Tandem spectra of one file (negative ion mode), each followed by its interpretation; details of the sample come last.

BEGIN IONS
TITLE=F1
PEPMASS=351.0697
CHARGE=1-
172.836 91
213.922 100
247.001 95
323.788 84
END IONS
Reads as inorganic or metal-containing ion. Eluted at 499 s. Collision energy 30.

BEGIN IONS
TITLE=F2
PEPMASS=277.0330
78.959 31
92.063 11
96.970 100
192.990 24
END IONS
Tentative composition C6H14O10P-. Class: Organic phosphoric acids and derivatives. Eluted at 501 s. Collision energy 30.
Candidates, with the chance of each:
  Xylitol 5-phosphate, O=P(O)(O)OCC(O)C(O)C(O)CO as [M+HCOO]-, p=18%
  O=P(O)(O)OC(O)C(O)C(O)C(O)C(O)CO as [M-H]-, p=6%
  other, p=76%
Peak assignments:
  78.959 O3P-
  96.970 H2O4P-
  192.990 C5H6O6P- (loss of CH8O4)

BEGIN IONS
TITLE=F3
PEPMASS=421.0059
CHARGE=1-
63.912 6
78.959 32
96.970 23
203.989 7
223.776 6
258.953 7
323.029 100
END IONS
Neutral losses: H3PO4 to 323.029. Ranked ion formulas (unconfirmed): C9H15N2O13P2-, score 0.16. Eluted at 512 s. Collision energy 30.

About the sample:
Acquired on: Thermo Q Exactive HF hybrid Orbitrap
Study design: HEK293T cells transfected with GFP or SCCPDH-Myc were treated with DMSO or the CF corrector VX-445 to probe the off-target SCCPDH. Untargeted metabolomics tests whether SCCPDH overexpression alters amino acid metabolism and whether VX-445 gives opposite changes.
Sample: run type: pooled QC; material: HEK cells; chromatography: HILIC; XBridge BEH Amide (100 x 2.1mm,2.5um)
Study: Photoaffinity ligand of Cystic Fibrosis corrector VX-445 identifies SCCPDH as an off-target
